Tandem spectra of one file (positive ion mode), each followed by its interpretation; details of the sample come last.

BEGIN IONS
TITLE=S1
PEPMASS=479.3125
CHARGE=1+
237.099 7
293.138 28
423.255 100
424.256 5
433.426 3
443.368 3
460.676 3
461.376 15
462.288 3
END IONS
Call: No confident formula. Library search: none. Elutes at 28.6 min.

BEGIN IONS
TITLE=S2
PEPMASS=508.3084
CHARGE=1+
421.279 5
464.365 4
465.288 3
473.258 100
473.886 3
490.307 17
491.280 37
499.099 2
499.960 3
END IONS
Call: Neutral losses: NH3 to 491.280. Tentative formulas, best first: C24H46NO10+, score 0.39; C28H43N3NaO4+, score 0.09. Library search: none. Elutes at 8.7 min.

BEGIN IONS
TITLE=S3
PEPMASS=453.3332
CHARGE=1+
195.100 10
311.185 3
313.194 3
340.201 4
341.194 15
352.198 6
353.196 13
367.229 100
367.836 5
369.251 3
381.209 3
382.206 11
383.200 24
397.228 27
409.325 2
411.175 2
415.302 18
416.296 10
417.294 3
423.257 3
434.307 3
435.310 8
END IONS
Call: Best ion formula, uncertain: C30H45O3+. A better scan would help confirm this. Elutes at 23.3 min.

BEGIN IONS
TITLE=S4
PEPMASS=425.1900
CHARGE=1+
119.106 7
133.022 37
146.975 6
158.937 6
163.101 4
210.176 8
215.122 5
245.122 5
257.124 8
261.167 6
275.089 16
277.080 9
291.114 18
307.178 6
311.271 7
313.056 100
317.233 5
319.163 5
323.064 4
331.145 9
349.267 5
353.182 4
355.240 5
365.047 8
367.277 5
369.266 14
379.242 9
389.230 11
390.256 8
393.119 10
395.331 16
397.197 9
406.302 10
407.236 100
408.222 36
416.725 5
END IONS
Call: Best ion formula, uncertain: C20H34NaO6S+. Another ion of the same compound would help confirm this. Elutes at 9.6 min.

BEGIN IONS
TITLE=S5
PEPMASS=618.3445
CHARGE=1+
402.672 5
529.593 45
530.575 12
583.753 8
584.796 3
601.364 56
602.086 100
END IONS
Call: Composition C30H52NO12+; not identified further. A better scan would help confirm this. Much of the strong signal is not assigned to this ion. Elutes at 10.5 min.

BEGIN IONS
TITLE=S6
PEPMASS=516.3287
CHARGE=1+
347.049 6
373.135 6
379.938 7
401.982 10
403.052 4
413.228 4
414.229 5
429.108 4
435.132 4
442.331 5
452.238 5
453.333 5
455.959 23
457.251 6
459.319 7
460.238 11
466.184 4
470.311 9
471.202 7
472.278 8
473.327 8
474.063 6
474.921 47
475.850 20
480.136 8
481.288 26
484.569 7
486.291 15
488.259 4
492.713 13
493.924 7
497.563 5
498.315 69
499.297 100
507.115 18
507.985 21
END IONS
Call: Neutral losses: H2O to 498.315, H2O + NH3 to 481.288. No confident formula. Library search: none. Elutes at 7.6 min.

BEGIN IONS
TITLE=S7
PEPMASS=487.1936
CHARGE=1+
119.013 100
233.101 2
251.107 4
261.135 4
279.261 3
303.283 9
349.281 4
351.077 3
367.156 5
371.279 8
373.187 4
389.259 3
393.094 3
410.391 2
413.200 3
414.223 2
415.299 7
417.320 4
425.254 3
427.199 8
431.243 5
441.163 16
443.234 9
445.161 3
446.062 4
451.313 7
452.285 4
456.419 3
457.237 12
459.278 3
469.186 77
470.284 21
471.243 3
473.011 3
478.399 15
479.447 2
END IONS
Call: Neutral losses: H2O to 469.186. Tentative formulas, best first: C27H27N4O5+, score 0.13. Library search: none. Elutes at 8.4 min.

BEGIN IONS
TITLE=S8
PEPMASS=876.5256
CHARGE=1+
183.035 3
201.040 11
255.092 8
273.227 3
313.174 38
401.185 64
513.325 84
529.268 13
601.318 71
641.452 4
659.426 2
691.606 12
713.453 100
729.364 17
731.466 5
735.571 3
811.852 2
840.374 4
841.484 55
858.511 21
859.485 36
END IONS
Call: Neutral losses: H2O to 858.511, H2O + NH3 to 841.484. No confident formula. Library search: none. Elutes at 18.0 min.

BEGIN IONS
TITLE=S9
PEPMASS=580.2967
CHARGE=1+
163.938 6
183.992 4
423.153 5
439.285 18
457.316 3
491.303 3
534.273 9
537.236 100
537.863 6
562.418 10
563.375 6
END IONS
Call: Composition C28H48NNaO8P+; not identified further. A better scan would help confirm this. Much of the strong signal is not assigned to this ion. Elutes at 18.7 min.

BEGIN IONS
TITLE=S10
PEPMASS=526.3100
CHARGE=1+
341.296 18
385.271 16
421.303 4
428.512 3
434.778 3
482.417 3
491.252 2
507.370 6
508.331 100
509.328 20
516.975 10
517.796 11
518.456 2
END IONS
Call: Best ion formula, uncertain: C24H49NO9P+. Much of the strong signal is not assigned to this ion. Elutes at 1.7 min.

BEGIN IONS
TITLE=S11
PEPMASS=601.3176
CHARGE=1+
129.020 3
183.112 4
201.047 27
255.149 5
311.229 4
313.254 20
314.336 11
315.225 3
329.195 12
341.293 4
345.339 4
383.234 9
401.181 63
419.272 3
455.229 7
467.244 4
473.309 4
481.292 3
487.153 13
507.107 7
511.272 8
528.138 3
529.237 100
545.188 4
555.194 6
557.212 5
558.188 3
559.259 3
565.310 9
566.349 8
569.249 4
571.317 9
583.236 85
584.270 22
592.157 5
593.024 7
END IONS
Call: Composition C30H49O12+; not identified further. A better scan would help confirm this. Much of the strong signal is not assigned to this ion. Elutes at 9.3 min.

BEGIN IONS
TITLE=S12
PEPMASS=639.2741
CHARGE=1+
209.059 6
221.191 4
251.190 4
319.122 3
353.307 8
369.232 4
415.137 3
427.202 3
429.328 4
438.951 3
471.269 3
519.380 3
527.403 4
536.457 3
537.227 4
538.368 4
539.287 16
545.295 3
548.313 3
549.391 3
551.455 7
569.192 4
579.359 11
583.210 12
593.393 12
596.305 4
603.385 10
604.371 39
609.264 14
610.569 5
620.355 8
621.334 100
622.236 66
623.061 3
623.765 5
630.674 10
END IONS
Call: Neutral losses: CH2O to 609.264, C4H8 to 583.210. No confident formula. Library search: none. Elutes at 10.8 min.

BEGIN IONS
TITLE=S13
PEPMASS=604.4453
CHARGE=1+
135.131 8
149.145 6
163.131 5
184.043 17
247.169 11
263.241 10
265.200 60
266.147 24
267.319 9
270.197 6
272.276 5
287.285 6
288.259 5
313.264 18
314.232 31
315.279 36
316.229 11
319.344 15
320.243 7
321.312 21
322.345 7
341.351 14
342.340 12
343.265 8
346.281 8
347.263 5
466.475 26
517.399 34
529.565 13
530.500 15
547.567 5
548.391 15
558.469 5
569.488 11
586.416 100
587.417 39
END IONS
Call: Fragments with one fitting formula: 163.131 C8H19O3+. Tentative formulas, best first: C31H62N3O8+, score 0.17. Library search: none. Elutes at 25.7 min.

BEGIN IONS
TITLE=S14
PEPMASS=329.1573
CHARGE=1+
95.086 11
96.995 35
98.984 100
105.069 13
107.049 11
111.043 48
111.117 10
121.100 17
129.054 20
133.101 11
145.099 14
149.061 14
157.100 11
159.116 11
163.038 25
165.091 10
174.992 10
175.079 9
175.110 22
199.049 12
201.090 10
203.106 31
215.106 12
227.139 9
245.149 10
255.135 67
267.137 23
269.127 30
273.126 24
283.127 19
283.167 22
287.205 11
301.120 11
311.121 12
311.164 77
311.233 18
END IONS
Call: Fragments with one fitting formula: 111.117 C8H15+, 95.086 C7H11+. No confident formula. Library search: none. Elutes at 9.6 min.

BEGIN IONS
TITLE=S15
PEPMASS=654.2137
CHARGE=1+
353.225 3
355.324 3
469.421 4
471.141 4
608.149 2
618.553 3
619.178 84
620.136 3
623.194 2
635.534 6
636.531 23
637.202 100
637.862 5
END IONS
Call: Neutral losses: H2O + NH3 to 619.178. Tentative formulas, best first: C31H37NNaO13+, score 0.12. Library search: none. Elutes at 8.8 min.

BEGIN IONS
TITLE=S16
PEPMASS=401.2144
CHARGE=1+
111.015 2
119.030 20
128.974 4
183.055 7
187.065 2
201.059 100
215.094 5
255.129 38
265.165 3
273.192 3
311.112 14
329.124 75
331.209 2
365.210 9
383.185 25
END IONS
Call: Tentatively (AA-BD)2 cylic, O=C1CCCCC(=O)OCCCCOC(=O)CCCCC(=O)OCCCCO1 (C20H32O8, [M+H]+). A better scan would help confirm this. (p = 0.68). Elutes at 10.5 min.
Annotated peaks: 201.059: C5H13O8+; 329.124: C15H21O8+ (C5H12 lost)
Ranked candidates for C20H32O8 [M+H]+: (AA-BD)2 cylic, O=C1CCCCC(=O)OCCCCOC(=O)CCCCC(=O)OCCCCO1 0.68; not listed 0.32

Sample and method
Sample origin: Homo sapiens
MS platform: LTQ Orbitrap Velos
Study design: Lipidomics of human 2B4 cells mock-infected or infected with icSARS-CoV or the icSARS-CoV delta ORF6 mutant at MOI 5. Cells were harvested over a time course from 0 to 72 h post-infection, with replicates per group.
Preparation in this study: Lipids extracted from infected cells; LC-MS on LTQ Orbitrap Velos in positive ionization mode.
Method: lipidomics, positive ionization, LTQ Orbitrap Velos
Time: 36 h post-infection
Strain: 2B4
Material: cells
Treatment: icSARS-CoV delta ORF6 mutant infection
Dose: MOI 5
Project: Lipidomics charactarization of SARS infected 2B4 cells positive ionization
